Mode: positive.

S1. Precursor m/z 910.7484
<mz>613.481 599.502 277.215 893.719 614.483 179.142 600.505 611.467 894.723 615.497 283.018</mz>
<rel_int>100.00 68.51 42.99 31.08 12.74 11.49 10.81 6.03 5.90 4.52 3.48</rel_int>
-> Best ion formula, uncertain: C55H101NNaO7+. This ion alone may not settle the call.
Assigned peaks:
  893.719 C55H98NaO7+
  277.215 C18H29O2+
  179.142 C12H19O+

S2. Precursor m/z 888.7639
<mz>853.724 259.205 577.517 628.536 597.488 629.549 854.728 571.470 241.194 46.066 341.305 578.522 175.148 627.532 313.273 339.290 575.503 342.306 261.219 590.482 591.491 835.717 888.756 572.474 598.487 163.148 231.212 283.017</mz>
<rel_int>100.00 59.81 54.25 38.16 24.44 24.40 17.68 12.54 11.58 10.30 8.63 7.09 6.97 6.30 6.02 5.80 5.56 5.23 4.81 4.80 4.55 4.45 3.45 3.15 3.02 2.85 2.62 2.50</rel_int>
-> Best ion formula, uncertain: C55H102NO7+.
Assigned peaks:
  888.756 C55H102NO7+ precursor
  853.724 C55H97O6+
  835.717 C55H95O5+
  629.549 C41H73O4+
  627.532 C41H71O4+
  577.517 C37H69O4+
  575.503 C37H67O4+
  571.470 C37H63O4+
  341.305 C21H41O3+
  339.290 C21H39O3+
  313.273 C19H37O3+
  259.205 C18H27O+
  241.194 C18H25+
  175.148 C13H19+

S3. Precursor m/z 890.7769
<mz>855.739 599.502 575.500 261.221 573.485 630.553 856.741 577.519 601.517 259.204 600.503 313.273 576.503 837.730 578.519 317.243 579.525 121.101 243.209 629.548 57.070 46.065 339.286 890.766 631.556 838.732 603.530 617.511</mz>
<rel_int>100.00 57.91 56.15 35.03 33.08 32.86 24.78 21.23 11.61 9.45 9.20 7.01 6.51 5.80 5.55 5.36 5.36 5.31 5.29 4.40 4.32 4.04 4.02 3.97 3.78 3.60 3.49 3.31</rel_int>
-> Ion formula C55H104NO7+; adduct and structure open.

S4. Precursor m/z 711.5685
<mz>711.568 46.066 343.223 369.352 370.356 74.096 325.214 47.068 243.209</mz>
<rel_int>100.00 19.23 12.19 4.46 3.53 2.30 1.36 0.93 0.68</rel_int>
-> Fragments with one fitting formula: 74.096 C4H12N+, 46.066 C2H8N+.

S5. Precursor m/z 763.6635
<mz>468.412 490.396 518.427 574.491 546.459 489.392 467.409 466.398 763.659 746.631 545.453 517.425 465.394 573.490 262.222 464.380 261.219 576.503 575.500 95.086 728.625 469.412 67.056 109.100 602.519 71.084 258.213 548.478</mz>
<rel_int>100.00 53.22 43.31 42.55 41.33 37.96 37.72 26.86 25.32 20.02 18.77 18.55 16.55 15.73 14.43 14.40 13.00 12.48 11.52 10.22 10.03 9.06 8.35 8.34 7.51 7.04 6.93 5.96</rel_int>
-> Ion formula C47H88NO6+; adduct and structure open. The selected precursor is its M+1 isotope peak.

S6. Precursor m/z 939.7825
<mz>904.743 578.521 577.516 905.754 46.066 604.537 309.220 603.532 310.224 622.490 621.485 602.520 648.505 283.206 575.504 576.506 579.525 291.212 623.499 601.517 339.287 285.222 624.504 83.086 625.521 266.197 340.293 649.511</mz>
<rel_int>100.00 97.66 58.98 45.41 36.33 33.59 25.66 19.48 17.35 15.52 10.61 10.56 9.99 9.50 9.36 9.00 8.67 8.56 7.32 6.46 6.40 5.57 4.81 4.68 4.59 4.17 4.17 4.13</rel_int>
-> Losses from the precursor: H2O + NH3 to 904.743. Fragments with one fitting formula: 46.066 C2H8N+.

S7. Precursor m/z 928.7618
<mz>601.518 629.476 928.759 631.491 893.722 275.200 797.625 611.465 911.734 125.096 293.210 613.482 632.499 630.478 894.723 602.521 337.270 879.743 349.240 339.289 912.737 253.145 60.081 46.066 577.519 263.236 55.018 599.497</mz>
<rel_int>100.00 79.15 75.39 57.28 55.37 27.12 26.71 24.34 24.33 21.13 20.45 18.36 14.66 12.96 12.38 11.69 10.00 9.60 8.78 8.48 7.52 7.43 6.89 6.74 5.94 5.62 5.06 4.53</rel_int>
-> Best ion formula, uncertain: C57H102NO8+.
Assigned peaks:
  928.759 C57H102NO8+ precursor
  911.734 C57H99O8+
  893.722 C57H97O7+
  797.625 C50H85O7+
  632.499 C39H68O6+•
  631.491 C39H67O6+
  629.476 C39H65O6+
  613.482 C39H65O5+
  611.465 C39H63O5+
  601.518 C39H69O4+
  577.519 C37H69O4+
  339.289 C21H39O3+
  293.210 C18H29O3+
  275.200 C18H27O2+
  263.236 C18H31O+
  125.096 C8H13O+
  55.018 C3H3O+

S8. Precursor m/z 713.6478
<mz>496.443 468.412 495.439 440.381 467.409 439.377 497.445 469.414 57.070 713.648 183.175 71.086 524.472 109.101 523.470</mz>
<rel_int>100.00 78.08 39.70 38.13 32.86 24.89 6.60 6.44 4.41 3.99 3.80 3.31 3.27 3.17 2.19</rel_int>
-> Ion formula C43H86NO6+; adduct and structure open. The selected precursor is its M+1 isotope peak.

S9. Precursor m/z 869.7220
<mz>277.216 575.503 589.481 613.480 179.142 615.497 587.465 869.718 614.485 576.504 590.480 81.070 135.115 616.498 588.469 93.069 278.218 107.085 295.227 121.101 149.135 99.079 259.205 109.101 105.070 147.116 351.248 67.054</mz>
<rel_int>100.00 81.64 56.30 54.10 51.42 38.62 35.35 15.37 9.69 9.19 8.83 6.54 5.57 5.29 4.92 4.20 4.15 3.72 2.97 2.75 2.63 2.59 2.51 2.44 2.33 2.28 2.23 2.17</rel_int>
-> Best ion formula, uncertain: C55H97O7+.
Assigned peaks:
  869.718 C55H97O7+ precursor
  615.497 C39H67O5+
  613.480 C39H65O5+
  589.481 C37H65O5+
  587.465 C37H63O5+
  575.503 C37H67O4+
  277.216 C18H29O2+
  179.142 C12H19O+
  81.070 C6H9+

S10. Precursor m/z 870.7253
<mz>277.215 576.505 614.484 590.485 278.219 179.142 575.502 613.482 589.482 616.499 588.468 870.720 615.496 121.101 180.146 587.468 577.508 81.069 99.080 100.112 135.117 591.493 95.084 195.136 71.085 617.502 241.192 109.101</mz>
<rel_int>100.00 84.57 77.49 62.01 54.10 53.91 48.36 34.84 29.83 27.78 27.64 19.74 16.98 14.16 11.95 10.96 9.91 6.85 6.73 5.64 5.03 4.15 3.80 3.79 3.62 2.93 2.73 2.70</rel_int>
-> Fragments with one fitting formula: 135.117 C10H15+, 121.101 C9H13+, 100.112 C6H14N+, 81.069 C6H9+.

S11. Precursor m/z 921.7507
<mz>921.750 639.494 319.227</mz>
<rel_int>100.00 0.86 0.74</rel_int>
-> Best ion formula, uncertain: C57H102NaO7+.
Assigned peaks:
  921.750 C57H102NaO7+ precursor
  639.494 C39H68NaO5+
  319.227 C20H31O3+

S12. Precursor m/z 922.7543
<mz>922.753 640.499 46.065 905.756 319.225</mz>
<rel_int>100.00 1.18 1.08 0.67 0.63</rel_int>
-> Best ion formula, uncertain: C57H102NaO7+. The selected precursor is its M+1 isotope peak.

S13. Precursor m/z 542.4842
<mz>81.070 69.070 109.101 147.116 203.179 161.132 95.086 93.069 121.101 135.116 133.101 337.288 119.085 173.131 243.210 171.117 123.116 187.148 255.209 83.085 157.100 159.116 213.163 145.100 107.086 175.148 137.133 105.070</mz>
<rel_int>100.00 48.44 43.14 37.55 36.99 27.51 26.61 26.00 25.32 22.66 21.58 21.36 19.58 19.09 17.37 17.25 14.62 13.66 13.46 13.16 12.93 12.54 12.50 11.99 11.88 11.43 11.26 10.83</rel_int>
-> Fragments with one fitting formula: 171.117 C13H15+, 161.132 C12H17+, 157.100 C12H13+, 147.116 C11H15+, 137.133 C10H17+, 133.101 C10H13+, 123.116 C9H15+, 121.101 C9H13+, 119.085 C9H11+, 109.101 C8H13+, 107.086 C8H11+, 105.070 C8H9+, 95.086 C7H11+, 93.069 C7H9+, 83.085 C6H11+, 81.070 C6H9+, 69.070 C5H9+.

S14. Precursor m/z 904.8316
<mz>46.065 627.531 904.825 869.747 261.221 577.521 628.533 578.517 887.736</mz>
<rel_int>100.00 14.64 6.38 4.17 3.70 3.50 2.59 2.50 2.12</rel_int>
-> Best ion formula, uncertain: C57H110NO6+.

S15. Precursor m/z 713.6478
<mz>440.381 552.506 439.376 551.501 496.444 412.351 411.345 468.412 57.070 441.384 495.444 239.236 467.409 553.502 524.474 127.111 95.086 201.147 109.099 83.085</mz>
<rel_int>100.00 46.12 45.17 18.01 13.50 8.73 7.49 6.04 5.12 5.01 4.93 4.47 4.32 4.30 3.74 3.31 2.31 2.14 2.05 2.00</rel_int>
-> Ion formula C43H86NO6+; adduct and structure open. The selected precursor is its M+1 isotope peak.

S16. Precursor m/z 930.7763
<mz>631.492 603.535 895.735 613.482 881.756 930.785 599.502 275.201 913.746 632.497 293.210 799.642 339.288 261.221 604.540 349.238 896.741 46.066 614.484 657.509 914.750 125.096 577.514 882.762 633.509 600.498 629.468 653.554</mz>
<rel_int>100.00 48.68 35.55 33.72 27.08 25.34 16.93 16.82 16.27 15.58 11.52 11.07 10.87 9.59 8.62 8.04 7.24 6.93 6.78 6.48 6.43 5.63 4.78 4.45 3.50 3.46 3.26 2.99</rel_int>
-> Likely formula C57H100O8 ([M+NH4]+, ion C57H104NO8+).
Assigned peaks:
  930.785 C57H104NO8+ precursor
  913.746 C57H101O8+
  895.735 C57H99O7+
  799.642 C50H87O7+
  657.509 C41H69O6+
  631.492 C39H67O6+
  613.482 C39H65O5+
  603.535 C39H71O4+
  599.502 C39H67O4+
  349.238 C21H33O4+
  339.288 C21H39O3+
  293.210 C18H29O3+
  275.201 C18H27O2+
  261.221 C18H29O+
  125.096 C8H13O+

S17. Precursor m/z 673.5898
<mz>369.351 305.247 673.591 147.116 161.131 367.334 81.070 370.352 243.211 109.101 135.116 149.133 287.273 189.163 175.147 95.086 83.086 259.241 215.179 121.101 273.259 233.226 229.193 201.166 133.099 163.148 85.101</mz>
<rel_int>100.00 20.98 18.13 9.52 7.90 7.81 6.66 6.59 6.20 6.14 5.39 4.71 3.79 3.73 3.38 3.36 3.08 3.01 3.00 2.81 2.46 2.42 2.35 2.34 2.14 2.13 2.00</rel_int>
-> Fragments with one fitting formula: 135.116 C10H15+, 109.101 C8H13+, 81.070 C6H9+. Ranked ion formulas (unconfirmed): C47H77O2+, score 0.34.

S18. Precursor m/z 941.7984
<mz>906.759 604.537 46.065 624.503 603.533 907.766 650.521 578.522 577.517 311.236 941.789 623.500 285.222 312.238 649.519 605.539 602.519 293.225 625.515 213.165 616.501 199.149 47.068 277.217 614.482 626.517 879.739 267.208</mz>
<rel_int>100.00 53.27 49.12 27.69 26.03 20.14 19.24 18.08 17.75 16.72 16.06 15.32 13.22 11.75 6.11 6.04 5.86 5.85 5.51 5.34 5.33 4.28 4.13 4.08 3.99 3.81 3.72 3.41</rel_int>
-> Losses from the precursor: H2O + NH3 to 906.759. Fragments with one fitting formula: 46.065 C2H8N+.

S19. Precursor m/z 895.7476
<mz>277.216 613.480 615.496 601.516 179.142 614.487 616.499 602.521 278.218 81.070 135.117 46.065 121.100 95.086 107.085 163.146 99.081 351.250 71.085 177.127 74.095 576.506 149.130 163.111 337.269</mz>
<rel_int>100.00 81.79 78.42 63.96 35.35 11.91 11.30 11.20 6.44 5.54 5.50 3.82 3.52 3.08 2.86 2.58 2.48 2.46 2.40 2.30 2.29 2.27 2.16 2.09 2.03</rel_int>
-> Fragments with one fitting formula: 135.117 C10H15+, 81.070 C6H9+.

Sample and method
Organism or sample type: Homo sapiens
MS platform: 6545 Q-TOF LC/MS
Study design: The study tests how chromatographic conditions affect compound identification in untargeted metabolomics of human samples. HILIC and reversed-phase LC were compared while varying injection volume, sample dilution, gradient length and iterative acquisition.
Sample: dose: 20 uL injection
Dataset: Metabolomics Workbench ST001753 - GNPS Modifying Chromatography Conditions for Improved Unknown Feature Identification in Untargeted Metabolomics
